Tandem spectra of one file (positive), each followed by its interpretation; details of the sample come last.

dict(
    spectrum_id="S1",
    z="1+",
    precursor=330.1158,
    msms=[(86.0970,100.00,"C5H12N+"),(157.1335,57.91),(148.0604,32.67,"C5H10NO4+"),(185.1285,27.51),(219.0975,16.85),(130.0499,8.24,"C5H8NO3+"),(84.0450,6.59,"C4H6NO+"),(102.0553,4.28,"C4H8NO2+")]
)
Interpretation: Ion C12H21NNaO8+, likely [M+Na]+ of C12H21NO8; structure open. A better scan would help confirm this. (p = 0.91). Retention time: 3.2 min.
Ranked candidates for C12H21NO8 [M+Na]+: COC1OC(CO)C(O)C(OC(C)C(=O)O)C1NC(C)=O: 0.44; other: 0.56

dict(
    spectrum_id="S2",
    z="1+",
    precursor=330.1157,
    msms=[(86.0970,100.00,"C5H12N+"),(157.1336,55.71),(148.0604,32.89,"C5H10NO4+"),(185.1285,30.74),(219.0975,18.35),(130.0500,7.69,"C5H8NO3+"),(84.0450,6.27,"C4H6NO+"),(102.0553,5.08,"C4H8NO2+")]
)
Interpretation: Ion C12H21NNaO8+, likely [M+Na]+ of C12H21NO8; structure open. A better scan would help confirm this. (p = 0.91). Retention time: 3.2 min.
Ranked candidates for C12H21NO8 [M+Na]+: COC1OC(CO)C(O)C(OC(C)C(=O)O)C1NC(C)=O: 0.44; other: 0.56

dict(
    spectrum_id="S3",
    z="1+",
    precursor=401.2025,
    msms=[(70.0658,100.00,"C4H8N+"),(203.1026,57.52,"C8H15N2O4+"),(175.1191,31.69,"C6H15N4O2+"),(72.0815,28.96,"C4H10N+"),(116.0708,16.08,"C5H10NO2+"),(274.1870,14.82),(158.0924,13.40,"C6H12N3O2+"),(201.1234,13.27,"C9H17N2O3+"),(173.1285,13.15,"C8H17N2O2+"),(187.1074,11.93,"C8H15N2O3+"),(183.1125,11.18,"C9H15N2O2+"),(86.0969,8.98,"C5H12N+"),(112.0872,8.60,"C5H10N3+"),(188.1111,6.68),(189.1127,6.65,"C9H17O4+"),(84.0449,6.18,"C4H6NO+"),(102.0554,5.94,"C4H8NO2+"),(385.2171,5.57)]
)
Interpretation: Ion formula probably C17H29N4O7+. (p = 0.54). Retention time: 3.3 min.

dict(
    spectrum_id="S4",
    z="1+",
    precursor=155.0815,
    msms=[(86.0970,100.00),(115.0869,87.35),(70.0658,24.32,"C4H8N+ loss of C3H3NO2"),(113.0461,6.63),(130.0500,5.82),(72.0814,5.73,"C4H10N+ loss of C3HNO2")]
)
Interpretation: Ion formula C7H11N2O2+; adduct and structure open. (p = 0.99). Retention time: 3.3 min.

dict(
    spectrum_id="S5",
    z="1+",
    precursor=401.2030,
    msms=[(70.0658,100.00,"C4H8N+"),(203.1026,65.58,"C8H15N2O4+"),(175.1189,29.79,"C6H15N4O2+"),(72.0814,27.00,"C4H10N+"),(116.0708,15.49,"C5H10NO2+"),(173.1286,12.67,"C8H17N2O2+"),(158.0924,11.37,"C6H12N3O2+"),(86.0970,11.23,"C5H12N+"),(201.1233,10.93,"C9H17N2O3+"),(187.1075,10.79,"C8H15N2O3+"),(183.1126,9.94,"C9H15N2O2+"),(112.0871,8.34,"C5H10N3+"),(274.1877,8.20),(188.1117,8.06),(189.1131,5.76),(84.0450,5.72,"C4H6NO+"),(115.0871,4.72,"C5H11N2O+"),(102.0554,4.68,"C4H8NO2+")]
)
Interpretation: Ion formula probably C17H29N4O7+. (p = 0.54). Retention time: 3.3 min.

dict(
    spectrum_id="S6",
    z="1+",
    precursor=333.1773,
    msms=[(86.0970,100.00,"C5H12N+"),(87.1003,25.68),(202.0822,21.19,"C7H12N3O4+"),(148.0605,19.53,"C5H10NO4+"),(186.1321,16.48),(158.1373,16.13),(157.1335,14.87,"C8H17N2O+"),(84.0813,14.66,"C5H10N+"),(270.1439,14.39),(159.0915,12.29,"C10H11N2+"),(115.0505,11.96,"C4H7N2O2+"),(149.0638,11.37),(157.0608,11.35,"C6H9N2O3+"),(185.1284,11.05,"C9H17N2O2+"),(220.1012,10.43),(70.0659,9.17,"C4H8N+"),(219.0975,7.40,"C8H15N2O5+"),(158.1180,7.15,"C8H16NO2+")]
)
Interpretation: Ion C13H25N4O6+, likely [M+H]+ of C13H24N4O6; structure open. (p = 0.81). Retention time: 3.3 min.

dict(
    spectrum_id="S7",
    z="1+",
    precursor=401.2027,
    msms=[(70.0658,100.00,"C4H8N+"),(203.1026,72.36,"C8H15N2O4+"),(175.1191,36.04,"C6H15N4O2+"),(72.0815,21.23,"C4H10N+"),(86.0970,19.20,"C5H12N+"),(173.1286,15.87,"C8H17N2O2+"),(116.0709,13.77,"C5H10NO2+"),(158.0925,11.61,"C6H12N3O2+"),(201.1238,10.35,"C9H17N2O3+"),(112.0874,8.28,"C5H10N3+"),(183.1124,7.37,"C9H15N2O2+"),(84.0814,6.92,"C5H10N+"),(274.1878,6.80),(187.1077,6.23,"C8H15N2O3+"),(115.0870,4.75,"C5H11N2O+"),(84.0451,4.67,"C4H6NO+"),(129.1026,4.20,"C6H13N2O+"),(385.2189,4.14)]
)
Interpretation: Ion formula probably C17H29N4O7+. (p = 0.54). Retention time: 3.3 min.

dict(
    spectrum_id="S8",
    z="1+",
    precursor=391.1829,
    msms=[(86.0970,100.00,"C5H12N+"),(149.0235,83.06,"C8H5O3+"),(72.0815,20.68,"C4H10N+"),(74.0608,18.33,"C3H8NO+"),(203.1026,14.26,"C8H15N2O4+"),(159.1126,13.23,"C7H15N2O2+"),(84.0452,12.99,"C4H6NO+"),(148.0602,12.41,"C5H10NO4+"),(270.0913,12.01),(143.1179,11.54,"C7H15N2O+"),(187.1076,11.50,"C8H15N2O3+"),(70.0659,10.88,"C4H8N+"),(102.0553,10.85,"C4H8NO2+"),(167.0340,10.17,"C8H7O4+"),(84.0816,9.97,"C5H10N+"),(130.0503,9.19,"C5H8NO3+"),(159.0765,8.83,"C6H11N2O3+"),(185.0920,8.27,"C8H13N2O3+")]
)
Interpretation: Ion formula probably C15H27N4O8+. A better scan would help confirm this. (p = 0.61). Retention time: 3.4 min.

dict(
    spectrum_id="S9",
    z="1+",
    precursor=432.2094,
    msms=[(86.0971,100.00,"C5H12N+"),(70.0659,63.62,"C4H8N+"),(72.0815,47.02,"C4H10N+"),(84.0451,45.92,"C4H6NO+"),(147.0767,36.30,"C5H11N2O3+"),(130.0504,27.54,"C5H8NO3+"),(262.1029,26.51),(143.1179,26.10,"C7H15N2O+"),(84.0817,21.97,"C5H10N+"),(101.0719,19.68,"C4H9N2O+"),(244.0940,17.86,"C9H14N3O5+"),(129.1029,16.99,"C6H13N2O+"),(110.0721,16.56,"C5H8N3+"),(172.0726,15.28,"C6H10N3O3+"),(183.1140,15.10,"C9H15N2O2+"),(187.1087,14.58,"C8H15N2O3+"),(171.1135,14.27,"C8H15N2O2+"),(156.0773,13.73,"C6H10N3O2+")]
)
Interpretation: Ion C17H30N5O8+, likely [M+H]+ of C17H29N5O8; structure open. A better scan would help confirm this. (p = 0.90). Retention time: 3.5 min.

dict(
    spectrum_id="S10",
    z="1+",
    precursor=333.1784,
    msms=[(86.0970,100.00,"C5H12N+"),(202.0823,43.14,"C7H12N3O4+"),(87.1003,38.65),(158.1373,37.13),(157.1336,34.18,"C8H17N2O+"),(270.1447,29.25,"C12H20N3O4+ loss of CH5NO2"),(148.0605,23.84,"C5H10NO4+"),(157.0609,20.47,"C6H9N2O3+"),(115.0505,20.26,"C4H7N2O2+"),(186.1321,18.57),(184.0969,17.96,"C9H14NO3+"),(185.1285,12.56,"C9H17N2O2+"),(84.0450,12.45,"C4H6NO+"),(149.0643,12.29),(185.0557,12.07,"C7H9N2O4+"),(160.0967,11.67,"C7H14NO3+"),(72.0814,10.42,"C4H10N+"),(161.1003,9.97)]
)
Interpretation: Ion C13H25N4O6+, likely [M+H]+ of C13H24N4O6; structure open. (p = 0.80). Retention time: 3.6 min.

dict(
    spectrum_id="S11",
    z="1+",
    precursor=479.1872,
    msms=[(138.0551,100.00,"C7H8NO2+"),(139.0585,30.98),(126.0551,29.79,"C6H8NO2+"),(204.0868,24.28,"C8H14NO5+"),(206.0911,16.38),(168.0655,16.26,"C8H10NO3+"),(144.0656,14.73,"C6H10NO3+"),(140.0601,14.16),(205.0902,13.94),(186.0761,12.17,"C8H12NO4+"),(84.0450,11.65,"C4H6NO+"),(96.0449,10.89,"C5H6NO+"),(127.0589,7.80),(169.0691,7.67),(187.0797,7.32),(98.0605,6.73,"C5H8NO+"),(145.0692,5.30),(128.0601,5.26)]
)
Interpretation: Likely (NAG)(NAM)-None, CC(=O)NC1C(OC2C(CO)OC(O)C(NC(C)=O)C2OC(C)C(=O)O)OC(CO)C(O)C1O or a close isomer (C19H32N2O13, [M+H-H2O]+). (p = 0.78). Retention time: 3.6 min.
Ranked candidates: (NAG)(NAM)-None, CC(=O)NC1C(OC2C(CO)OC(O)C(NC(C)=O)C2OC(C)C(=O)O)OC(CO)C(O)C1O as [M+H-H2O]+: 0.12; (NAG)(anNAM)-None, CC(=O)NC1C(OC2C3COC(O3)C(NC(C)=O)C2OC(C)C(=O)O)OC(CO)C(O)C1O as [M+H]+: 0.04; other: 0.84

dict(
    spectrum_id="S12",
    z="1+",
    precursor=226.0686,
    msms=[(198.0738,100.00,"C7H13NNaO4+ loss of CO"),(226.0685,40.72,"C8H13NNaO5+ (precursor)"),(180.0632,23.63,"C7H11NNaO3+ loss of CH2O2"),(168.0631,4.59,"C6H11NNaO3+ loss of C2H2O2")]
)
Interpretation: Ion formula probably C8H13NNaO5+. (p = 0.58). Retention time: 3.6 min.
Ranked candidates for C8H13NO5 [M+Na]+: CC(C(=O)O)N1CC(O)CC1C(=O)O: 0.18; other: 0.82

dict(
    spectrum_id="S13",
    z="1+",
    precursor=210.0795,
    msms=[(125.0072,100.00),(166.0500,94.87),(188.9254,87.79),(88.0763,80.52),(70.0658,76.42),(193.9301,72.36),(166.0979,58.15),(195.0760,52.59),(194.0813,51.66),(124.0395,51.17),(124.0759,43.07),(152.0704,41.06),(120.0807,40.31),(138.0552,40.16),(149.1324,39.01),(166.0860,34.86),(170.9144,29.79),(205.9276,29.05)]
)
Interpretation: Ion formula probably C7H16NO4S+. A better scan would help confirm this. Some main peaks are unassigned, so the spectrum may be mixed. Retention time: 3.8 min.

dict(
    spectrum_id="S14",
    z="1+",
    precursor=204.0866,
    msms=[(138.0550,100.00,"C7H8NO2+ loss of CH6O3"),(144.0655,82.76,"C6H10NO3+ loss of C2H4O2"),(162.0760,50.83,"C6H12NO4+ loss of C2H2O"),(126.0551,50.29,"C6H8NO2+ loss of C2H6O3"),(84.0450,29.37,"C4H6NO+"),(116.0709,23.94,"C5H10NO2+ loss of C3H4O3"),(86.0606,23.75,"C4H8NO+"),(158.1175,23.46),(140.0706,18.70,"C7H10NO2+ loss of CH2O2 + H2O"),(204.0866,18.43,"C8H14NO5+ (precursor)"),(82.0657,18.10,"C5H8N+"),(168.0655,17.81,"C8H10NO3+ loss of 2 H2O"),(98.0605,16.32,"C5H8NO+"),(88.0398,14.93,"C3H6NO2+"),(96.0448,14.50,"C5H6NO+"),(186.0761,14.06,"C8H12NO4+ loss of H2O"),(87.0446,10.46,"C4H7O2+"),(158.0815,5.02,"C7H12NO3+ loss of CH2O2")]
)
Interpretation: Ion C8H14NO5+, likely [M+H]+ of C8H13NO5; structure open. (p = 0.81). Retention time: 3.8 min.
Ranked candidates for C8H13NO5 [M+H]+: N2-Acetyl-aminoadipate, CC(=O)NC(CCCC(=O)O)C(=O)O: 0.11; other: 0.89

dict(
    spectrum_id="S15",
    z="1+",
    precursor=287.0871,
    msms=[(136.0394,100.00,"C7H6NO2+"),(92.0712,41.21,"C3H10NO2+"),(86.0970,39.77,"C5H12N+"),(227.1026,36.91),(70.0659,23.00,"C4H8N+"),(87.1002,19.14),(198.0399,16.83,"C8H8NO5+ loss of C3H7NO2"),(72.0815,16.02,"C4H10N+"),(84.0815,15.50,"C5H10N+"),(154.0497,14.11,"C7H8NO3+"),(142.0863,13.92,"C7H12NO2+"),(110.0717,12.95),(108.0449,12.65,"C6H6NO+"),(116.0709,12.37,"C5H10NO2+"),(126.0551,12.21,"C6H8NO2+"),(175.1198,11.71),(186.1688,11.53),(114.0556,10.94,"C5H8NO2+")]
)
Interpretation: Ion formula probably C11H15N2O7+. (p = 0.59). Retention time: 3.8 min.
Ranked candidates for C11H14N2O7 [M+H]+: Nc1ccc(O)c(C(=O)OCCC(O)CO[N+](=O)[O-])c1 (in silico): 0.08; Nc1ccc(O)c(C(=O)OCC(O)CCO[N+](=O)[O-])c1 (in silico): 0.04; other: 0.88

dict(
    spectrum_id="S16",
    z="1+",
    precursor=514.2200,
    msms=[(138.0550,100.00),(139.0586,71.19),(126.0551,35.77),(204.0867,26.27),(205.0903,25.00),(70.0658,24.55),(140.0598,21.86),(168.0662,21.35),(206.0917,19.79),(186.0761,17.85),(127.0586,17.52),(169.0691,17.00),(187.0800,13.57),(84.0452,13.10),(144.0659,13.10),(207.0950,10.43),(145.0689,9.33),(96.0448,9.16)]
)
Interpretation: Low-mass fragments fit 168.0662 C8H10NO3+, 144.0659 C6H10NO3+, 138.0550 C7H8NO2+, 126.0551 C6H8NO2+, 96.0448 C5H6NO+, 70.0658 C4H8N+. Retention time: 3.9 min.

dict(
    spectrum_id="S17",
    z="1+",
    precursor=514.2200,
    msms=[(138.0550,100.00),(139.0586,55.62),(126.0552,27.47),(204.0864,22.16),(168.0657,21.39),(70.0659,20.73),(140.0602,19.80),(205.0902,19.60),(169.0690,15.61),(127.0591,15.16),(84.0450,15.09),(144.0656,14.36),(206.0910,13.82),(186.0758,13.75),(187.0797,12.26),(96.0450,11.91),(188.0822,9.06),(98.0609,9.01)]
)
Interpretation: Low-mass fragments fit 168.0657 C8H10NO3+, 144.0656 C6H10NO3+, 138.0550 C7H8NO2+, 126.0552 C6H8NO2+, 96.0450 C5H6NO+, 84.0450 C4H6NO+. Retention time: 3.9 min.

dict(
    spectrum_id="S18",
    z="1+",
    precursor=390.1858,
    msms=[(86.0970,100.00,"C5H12N+"),(149.0234,85.55,"C8H5O3+"),(87.1003,19.07),(84.0451,18.73,"C4H6NO+"),(216.1424,16.66),(229.1175,13.07),(244.1376,12.98),(215.1389,12.23,"C10H19N2O3+"),(102.0555,11.79,"C4H8NO2+"),(92.0712,11.49,"C3H10NO2+"),(130.0501,10.83,"C5H8NO3+"),(74.0607,10.35,"C3H8NO+"),(148.0604,9.63,"C5H10NO4+"),(243.1343,9.31,"C11H19N2O4+"),(72.0814,8.83,"C4H10N+"),(138.0553,7.87,"C7H8NO2+"),(71.0862,6.51,"C5H11+"),(84.0814,6.48,"C5H10N+")]
)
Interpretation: Ion C16H28N3O8+, likely [M+H]+ of C16H27N3O8; structure open. A better scan would help confirm this. (p = 0.76). Retention time: 4.0 min.
Ranked candidates for C16H27N3O8 [M+H]+: Glu-Leu-Glu, CC(C)CC(NC(=O)C(N)CCC(=O)O)C(=O)NC(CCC(=O)O)C(=O)O: 0.44; Glu-Ile-Glu, CCC(C)C(NC(=O)C(N)CCC(=O)O)C(=O)NC(CCC(=O)O)C(=O)O: 0.03; other: 0.53

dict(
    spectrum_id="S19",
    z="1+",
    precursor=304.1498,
    msms=[(86.0970,100.00,"C5H12N+"),(127.0504,87.06,"C5H7N2O2+"),(128.0540,54.25),(132.1021,53.12,"C6H14NO2+"),(87.1003,52.49),(133.1055,46.92),(88.0398,31.30,"C3H6NO2+"),(217.0820,29.30,"C8H13N2O5+ loss of C4H9NO"),(84.0451,28.83,"C4H6NO+"),(171.0764,26.34,"C7H11N2O3+"),(146.0606,25.20,"C9H8NO+"),(158.0448,24.58,"C6H8NO4+"),(70.0658,23.25,"C4H8N+"),(145.0606,23.17,"C5H9N2O3+"),(101.0714,22.33,"C4H9N2O+"),(174.0596,21.61),(173.0557,21.11,"C6H9N2O4+"),(118.0653,19.81,"C8H8N+")]
)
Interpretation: Ion formula probably C12H22N3O6+. (p = 0.61). Retention time: 4.1 min.
Ranked candidates for C12H21N3O6 [M+H]+: Asp-Gly-Ile, CCC(C)C(NC(=O)CNC(=O)C(N)CC(=O)O)C(=O)O: 0.14; Gly-Asp-Leu, CC(C)CC(NC(=O)C(CC(=O)O)NC(=O)CN)C(=O)O: 0.09; Asp-Gly-Leu, CC(C)CC(NC(=O)CNC(=O)C(N)CC(=O)O)C(=O)O: 0.09; Gly-Asp-Ile, CCC(C)C(NC(=O)C(CC(=O)O)NC(=O)CN)C(=O)O: 0.09; Asp-Leu-Gly, CC(C)CC(NC(=O)C(N)CC(=O)O)C(=O)NCC(=O)O: 0.04; other: 0.55

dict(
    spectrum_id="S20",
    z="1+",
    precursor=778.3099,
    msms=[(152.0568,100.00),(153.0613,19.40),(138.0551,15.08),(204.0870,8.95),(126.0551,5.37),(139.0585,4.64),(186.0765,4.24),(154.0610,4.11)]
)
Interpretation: Low-mass fragments fit 138.0551 C7H8NO2+, 126.0551 C6H8NO2+. Retention time: 4.1 min.

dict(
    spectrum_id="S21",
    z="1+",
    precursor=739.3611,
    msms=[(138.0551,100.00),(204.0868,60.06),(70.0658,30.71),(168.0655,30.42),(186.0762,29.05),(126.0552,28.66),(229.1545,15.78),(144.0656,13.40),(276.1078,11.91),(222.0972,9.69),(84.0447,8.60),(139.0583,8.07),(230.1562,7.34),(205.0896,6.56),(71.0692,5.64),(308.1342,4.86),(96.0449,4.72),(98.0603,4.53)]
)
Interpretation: Low-mass fragments fit 168.0655 C8H10NO3+, 144.0656 C6H10NO3+, 138.0551 C7H8NO2+, 126.0552 C6H8NO2+, 84.0447 C4H6NO+, 70.0658 C4H8N+. Retention time: 4.3 min.

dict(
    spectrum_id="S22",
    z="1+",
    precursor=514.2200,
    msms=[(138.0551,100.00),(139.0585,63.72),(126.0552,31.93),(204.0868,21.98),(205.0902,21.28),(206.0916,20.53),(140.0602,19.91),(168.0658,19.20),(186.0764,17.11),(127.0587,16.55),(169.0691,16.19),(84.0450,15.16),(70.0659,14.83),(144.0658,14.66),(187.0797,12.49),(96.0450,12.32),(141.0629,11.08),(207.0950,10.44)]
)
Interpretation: Low-mass fragments fit 168.0658 C8H10NO3+, 144.0658 C6H10NO3+, 138.0551 C7H8NO2+, 126.0552 C6H8NO2+, 96.0450 C5H6NO+, 84.0450 C4H6NO+. Retention time: 4.3 min.

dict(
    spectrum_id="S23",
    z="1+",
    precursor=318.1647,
    msms=[(86.0970,100.00,"C5H12N+"),(229.1184,27.05,"C10H17N2O4+ loss of C3H7NO2"),(201.0983,25.76),(72.0815,19.45,"C4H10N+"),(205.0820,17.07,"C7H13N2O5+"),(201.1233,16.75,"C9H17N2O3+"),(70.0658,14.27,"C4H8N+"),(183.1129,12.92,"C9H15N2O2+"),(175.1197,7.04),(187.0715,6.20,"C7H11N2O4+"),(90.0555,5.03,"C3H8NO2+"),(170.0448,4.25,"C7H8NO4+"),(88.0398,4.18,"C3H6NO2+"),(124.0395,4.14,"C6H6NO2+"),(189.1233,4.05,"C8H17N2O3+")]
)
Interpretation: Ion C13H24N3O6+, likely [M+H]+ of C13H23N3O6; structure open. A better scan would help confirm this. (p = 0.82). Retention time: 4.3 min.

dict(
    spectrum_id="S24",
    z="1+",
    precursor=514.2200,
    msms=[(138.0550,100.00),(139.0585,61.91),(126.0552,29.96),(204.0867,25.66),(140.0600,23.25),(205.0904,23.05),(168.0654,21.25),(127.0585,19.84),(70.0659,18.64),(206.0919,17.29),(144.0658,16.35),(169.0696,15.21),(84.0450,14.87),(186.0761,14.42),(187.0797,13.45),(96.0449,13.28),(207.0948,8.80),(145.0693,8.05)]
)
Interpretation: Low-mass fragments fit 144.0658 C6H10NO3+, 138.0550 C7H8NO2+, 126.0552 C6H8NO2+, 96.0449 C5H6NO+, 84.0450 C4H6NO+. Retention time: 4.3 min.

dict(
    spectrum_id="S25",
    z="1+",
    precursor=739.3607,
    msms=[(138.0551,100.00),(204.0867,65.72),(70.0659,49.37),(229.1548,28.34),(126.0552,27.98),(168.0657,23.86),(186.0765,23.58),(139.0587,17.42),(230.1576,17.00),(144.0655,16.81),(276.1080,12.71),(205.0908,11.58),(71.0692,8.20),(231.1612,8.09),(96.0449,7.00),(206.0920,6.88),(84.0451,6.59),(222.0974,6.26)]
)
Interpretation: Low-mass fragments fit 168.0657 C8H10NO3+, 144.0655 C6H10NO3+, 138.0551 C7H8NO2+, 126.0552 C6H8NO2+, 96.0449 C5H6NO+, 84.0451 C4H6NO+. Retention time: 4.4 min.

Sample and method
Source: Streptomyces clavuligerus
Instrument: Q Exactive
Study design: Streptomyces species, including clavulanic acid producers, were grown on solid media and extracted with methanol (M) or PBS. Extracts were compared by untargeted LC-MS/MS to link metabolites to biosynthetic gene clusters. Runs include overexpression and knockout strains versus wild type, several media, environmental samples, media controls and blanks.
This injection: extract: methanol; genotype: nocE overexpression
Dataset: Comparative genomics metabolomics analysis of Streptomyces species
Tags: Clavulanic acid, Streptomyces, Microbial metabolomics
